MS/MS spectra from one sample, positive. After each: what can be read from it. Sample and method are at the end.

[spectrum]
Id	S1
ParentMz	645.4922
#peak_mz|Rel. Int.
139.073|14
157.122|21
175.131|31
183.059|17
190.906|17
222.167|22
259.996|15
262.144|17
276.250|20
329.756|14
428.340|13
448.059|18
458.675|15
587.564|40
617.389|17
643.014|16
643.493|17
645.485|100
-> Ion formula probably C34H70NaO9+. Another ion of the same compound would help confirm this. Some main peaks are unassigned, so the spectrum may be mixed. tR 515 s.

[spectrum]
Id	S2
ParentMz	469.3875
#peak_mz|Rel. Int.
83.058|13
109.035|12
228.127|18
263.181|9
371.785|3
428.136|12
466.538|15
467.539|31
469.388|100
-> Ion formula C26H54NaO5+; adduct and structure open. Another ion of the same compound would help confirm this. tR 519 s.

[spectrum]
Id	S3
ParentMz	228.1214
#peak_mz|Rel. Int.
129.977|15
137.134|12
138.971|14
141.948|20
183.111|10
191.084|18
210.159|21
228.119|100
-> Ion formula C9H19NNaO4+; adduct and structure open. Another ion of the same compound would help confirm this. tR 520 s.

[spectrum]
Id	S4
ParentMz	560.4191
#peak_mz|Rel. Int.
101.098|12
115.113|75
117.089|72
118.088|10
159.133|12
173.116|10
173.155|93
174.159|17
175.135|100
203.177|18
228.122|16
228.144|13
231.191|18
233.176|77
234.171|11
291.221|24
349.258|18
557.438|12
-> Low-mass fragments fit 101.098 C6H13O+. No confident formula. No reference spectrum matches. tR 520 s.

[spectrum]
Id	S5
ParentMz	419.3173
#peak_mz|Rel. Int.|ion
85.102|40|C6H13+
101.069|10|
127.147|100|C9H19+
128.150|6|
149.024|59|C8H5O3+
150.028|14|
164.920|8|
167.027|8|
168.032|8|
275.167|30|C17H23O3+
276.165|9|
293.182|10|
294.173|13|
319.074|7|
333.818|6|
341.264|10|C20H37O4+ (C6H6 lost)
378.047|8|
417.367|8|
-> C26H43O4+; most likely C26H42O4 as [M+H]+. No structure assigned. Class: Benzene and substituted derivatives. A better scan would help confirm this. Estimated probability 0.81. tR 527 s.
Chance of each structure for C26H42O4 [M+H]+: Diisononyl phthalate, CC(C)CCCCCCOC(=O)c1ccccc1C(=O)OCCCCCCC(C)C (17%); Octyl decyl phthalate, CCCCCCCCCCOC(=O)c1ccccc1C(=O)OCCCCCCCC (3%); bis(3,4,4-trimethylhexyl) benzene-1,2-dicarboxylate, CCC(C)(C)C(C)CCOC(=O)c1ccccc1C(=O)OCCC(C)C(C)(C)CC (3%); bis(4,5,5-trimethylhexyl) benzene-1,2-dicarboxylate, CC(CCCOC(=O)c1ccccc1C(=O)OCCCC(C)C(C)(C)C)C(C)(C)C (3%); none of these (74%)

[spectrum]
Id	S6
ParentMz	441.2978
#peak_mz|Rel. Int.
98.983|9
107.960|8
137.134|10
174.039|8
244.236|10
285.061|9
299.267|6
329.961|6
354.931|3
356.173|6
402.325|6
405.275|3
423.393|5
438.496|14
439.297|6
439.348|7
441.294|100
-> Ion formula C26H42NaO4+; adduct and structure open. Another ion of the same compound would help confirm this. tR 529 s.

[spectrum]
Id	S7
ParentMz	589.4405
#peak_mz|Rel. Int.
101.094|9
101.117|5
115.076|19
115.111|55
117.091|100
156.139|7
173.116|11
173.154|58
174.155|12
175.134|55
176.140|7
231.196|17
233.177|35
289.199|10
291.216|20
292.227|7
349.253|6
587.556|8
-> Candidate ion formulas, none certain: C31H61N2O8+, score 0.20. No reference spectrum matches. tR 535 s.

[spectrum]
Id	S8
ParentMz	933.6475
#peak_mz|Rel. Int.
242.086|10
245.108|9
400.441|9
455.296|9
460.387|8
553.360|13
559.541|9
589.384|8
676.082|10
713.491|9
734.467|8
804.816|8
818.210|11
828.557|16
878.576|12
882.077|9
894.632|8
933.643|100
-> Ion formula probably C48H94NaO15+. Another ion of the same compound would help confirm this. tR 536 s.

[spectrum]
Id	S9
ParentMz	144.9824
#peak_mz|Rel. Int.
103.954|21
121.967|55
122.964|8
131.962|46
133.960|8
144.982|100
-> Reads as inorganic or metal-containing ion. Estimated probability 0.80. tR 537 s.

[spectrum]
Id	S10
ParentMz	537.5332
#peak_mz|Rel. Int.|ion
245.794|9|
246.804|12|
253.046|11|
271.284|9|
273.792|8|
281.294|24|C18H37N2+
282.279|100|C18H36NO+
283.284|36|
299.303|43|C18H39N2O+
300.310|10|
310.313|8|C20H40NO+
318.788|13|
363.794|10|
408.777|10|
453.785|16|
471.798|11|
489.805|18|
537.533|46|C34H69N2O2+ precursor
-> Ion formula probably C34H69N2O2+. A better scan would help confirm this. Estimated probability 0.72. tR 541 s.
Chance of each structure for C34H68N2O2 [M+H]+: N-[2-(hexadecanoylamino)ethyl]hexadecanamide, CCCCCCCCCCCCCCCC(=O)NCCNC(=O)CCCCCCCCCCCCCCC (24%); none of these (76%)

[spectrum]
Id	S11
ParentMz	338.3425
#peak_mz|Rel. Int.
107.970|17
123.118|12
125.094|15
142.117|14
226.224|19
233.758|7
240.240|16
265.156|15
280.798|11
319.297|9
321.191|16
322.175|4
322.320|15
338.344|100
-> Ion formula probably C22H44NO+. A better scan would help confirm this. tR 542 s.

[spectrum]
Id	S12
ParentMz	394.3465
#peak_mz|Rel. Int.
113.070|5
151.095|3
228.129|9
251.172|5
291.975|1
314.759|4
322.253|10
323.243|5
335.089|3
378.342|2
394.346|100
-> Ion formula probably C28H44N+. A better scan would help confirm this. tR 544 s.

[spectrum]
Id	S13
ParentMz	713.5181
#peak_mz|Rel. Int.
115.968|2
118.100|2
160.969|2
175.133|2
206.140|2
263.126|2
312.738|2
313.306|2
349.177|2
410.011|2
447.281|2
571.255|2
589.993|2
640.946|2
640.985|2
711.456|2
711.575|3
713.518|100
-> Ion formula probably C38H74NaO10+. Another ion of the same compound would help confirm this. tR 548 s.

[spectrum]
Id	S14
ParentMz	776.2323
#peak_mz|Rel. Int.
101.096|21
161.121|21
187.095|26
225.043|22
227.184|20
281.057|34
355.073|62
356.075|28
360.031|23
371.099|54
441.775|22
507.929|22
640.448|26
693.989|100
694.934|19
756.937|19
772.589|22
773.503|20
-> Reads as siloxane background ion. A better scan would help confirm this. Estimated probability 0.92. tR 549 s.

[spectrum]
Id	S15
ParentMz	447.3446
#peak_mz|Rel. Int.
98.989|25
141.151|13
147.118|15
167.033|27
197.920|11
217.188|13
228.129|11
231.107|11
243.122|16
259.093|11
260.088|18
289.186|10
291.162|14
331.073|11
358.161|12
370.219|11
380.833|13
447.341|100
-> Ion formula probably C28H47O4+. A better scan would help confirm this. Some main peaks are unassigned, so the spectrum may be mixed. tR 550 s.

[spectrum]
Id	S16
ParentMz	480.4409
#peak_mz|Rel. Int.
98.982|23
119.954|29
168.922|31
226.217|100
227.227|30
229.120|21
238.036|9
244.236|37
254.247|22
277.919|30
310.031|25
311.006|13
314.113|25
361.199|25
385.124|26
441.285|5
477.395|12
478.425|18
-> Tentatively the lipid Cer 30:1;O3 (C30H59NO4, [M+H-H2O]+). Some main peaks are unassigned, so the spectrum may be mixed. tR 557 s.

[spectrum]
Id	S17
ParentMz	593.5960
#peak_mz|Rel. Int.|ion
98.985|5|
149.041|6|
228.114|10|
251.233|5|
267.068|5|
284.264|6|
309.218|6|
309.320|5|
309.348|7|C22H45+
310.313|85|C20H40NO+
311.312|28|
312.321|6|
327.335|41|C20H43N2O+
354.355|5|
399.237|6|
481.956|5|
552.844|6|
593.600|100|C38H77N2O2+ precursor
-> Ion formula probably C38H77N2O2+. Estimated probability 0.60. tR 564 s.
Chance of each structure for C38H76N2O2 [M+H]+: CCCCCCCCCCCCCCCCCC(=O)NCCNC(=O)CCCCCCCCCCCCCCCCC (38%); CC(C)CCCCCCCCCCCCCCC(=O)NCCNC(=O)CCCCCCCCCCCCCCC(C)C (4%); none of these (58%)

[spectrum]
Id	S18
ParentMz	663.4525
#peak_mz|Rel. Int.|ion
175.129|9|
233.177|9|
300.301|16|
307.111|17|
327.069|16|
340.062|9|
383.146|42|
384.155|14|
395.305|11|
397.991|9|
439.199|63|C26H32O4P+
440.214|13|
495.267|73|C30H40O4P+
551.323|75|C34H48O4P+
603.492|15|
607.383|30|
608.395|17|
663.453|100|C42H64O4P+ precursor
-> C42H64O4P+; most likely C42H63O4P as [M+H]+. No structure assigned. Class: Organic phosphoric acids and derivatives. Estimated probability 0.82. tR 564 s.
Chance of each structure for C42H63O4P [M+H]+: Tris(2,4-di-tert-butylphenyl)phosphate, CC(C)(C)c1ccc(OP(=O)(Oc2ccc(C(C)(C)C)cc2C(C)(C)C)Oc2ccc(C(C)(C)C)cc2C(C)(C)C)c(C(C)(C)C)c1 (14%); none of these (86%)

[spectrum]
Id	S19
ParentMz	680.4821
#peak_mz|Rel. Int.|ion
115.113|11|C7H15O+
173.154|14|
175.135|22|
280.267|12|
327.075|25|C18H16O4P+
383.140|24|C22H24O4P+
439.203|51|C26H32O4P+
440.204|12|
495.262|64|C30H40O4P+
551.332|53|C34H48O4P+
552.328|20|C33H47NO4P+
607.384|44|C38H56O4P+ (C4H11N lost)
608.392|14|C37H55NO4P+ (C5H12 lost)
609.405|10|C38H58O4P+ (C4H9N lost)
663.452|100|C42H64O4P+ (NH3 lost)
664.458|69|
665.464|10|
678.646|12|
-> Ion formula probably C42H67NO4P+. Class: Organic phosphoric acids and derivatives. Estimated probability 0.86. tR 567 s.

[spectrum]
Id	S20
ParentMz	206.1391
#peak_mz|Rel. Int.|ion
76.075|5|C3H10NO+
102.055|5|C4H8NO2+
117.958|2|
119.955|1|
137.988|1|
145.965|1|
147.978|2|
163.967|1|
165.102|1|
170.075|1|
170.114|6|
170.147|1|
176.997|1|
181.976|2|
183.980|1|
188.129|12|C9H18NO3+ (H2O lost)
206.139|100|C9H20NO4+ precursor
-> [M+H]+ of C9H19NO4; a weak lead is Dexpanthenol, CC(C)(CO)C(O)C(=O)NCCCO or something close to it. A better scan would help confirm this. Estimated probability 0.62. tR 568 s.
Chance of each structure for C9H19NO4 [M+H]+: Dexpanthenol, CC(C)(CO)C(O)C(=O)NCCCO (45%); CC(NCCCCCC(=O)O)C(O)O (13%); CCCC(O)C1NC(CO)C(O)C1O (5%); none of these (37%)

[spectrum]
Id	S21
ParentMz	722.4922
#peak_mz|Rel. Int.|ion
327.077|30|
383.136|18|C22H24O4P+
384.145|15|
439.200|26|C26H32O4P+
440.203|24|C25H31NO4P+
495.266|75|C30H40O4P+
496.269|22|
551.326|98|C34H48O4P+
552.324|35|C33H47NO4P+
607.388|48|C38H56O4P+
608.396|30|
663.455|100|C42H64O4P+ (C2H5NO lost)
663.535|12|
664.462|92|
665.452|16|
685.430|40|
688.508|12|
718.645|11|
-> Ion formula probably C44H69NO5P+. Estimated probability 0.58. tR 570 s.

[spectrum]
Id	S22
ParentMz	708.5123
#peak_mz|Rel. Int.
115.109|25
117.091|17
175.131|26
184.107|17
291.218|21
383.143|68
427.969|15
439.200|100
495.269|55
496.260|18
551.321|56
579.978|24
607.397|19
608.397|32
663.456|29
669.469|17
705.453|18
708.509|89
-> Mass differences fit C2H7N to 663.456. No confident formula. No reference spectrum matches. tR 570 s.

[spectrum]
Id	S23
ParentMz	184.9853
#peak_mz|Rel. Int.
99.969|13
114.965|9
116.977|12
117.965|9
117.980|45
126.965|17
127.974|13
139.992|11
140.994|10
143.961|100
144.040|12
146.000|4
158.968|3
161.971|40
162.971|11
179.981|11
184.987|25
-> Reads as inorganic or metal-containing ion. Estimated probability 0.80. tR 572 s.

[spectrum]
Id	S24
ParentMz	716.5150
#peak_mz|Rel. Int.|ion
101.096|10|C6H13O+
115.111|48|C7H15O+
117.091|20|C6H13O2+
173.153|100|C10H21O2+
175.133|12|C9H19O3+
214.155|27|
231.196|37|C13H27O3+
232.198|11|
233.176|11|C12H25O4+
243.175|19|C17H23O+
272.200|27|C18H26NO+
289.237|18|C16H33O4+
291.214|12|C15H31O5+
313.202|10|C17H29O5+
347.274|14|C26H35+
619.438|11|C33H63O10+ (C2H11NO3 lost)
713.579|14|
714.559|11|
-> Ion formula probably C35H74NO13+. This spectrum alone may not be enough to confirm it. Estimated probability 0.58. tR 584 s.

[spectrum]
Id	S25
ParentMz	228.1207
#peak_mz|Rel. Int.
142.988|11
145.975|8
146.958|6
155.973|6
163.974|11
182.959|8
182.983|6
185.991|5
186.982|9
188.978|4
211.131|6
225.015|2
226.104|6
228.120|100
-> Ion formula C9H19NNaO4+; adduct and structure open. Another ion of the same compound would help confirm this. tR 586 s.

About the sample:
Sample origin: Homo sapiens
Instrument: maXis
Preparation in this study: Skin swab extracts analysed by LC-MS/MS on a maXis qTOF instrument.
Material: skin swab extract
Study: skin swabs
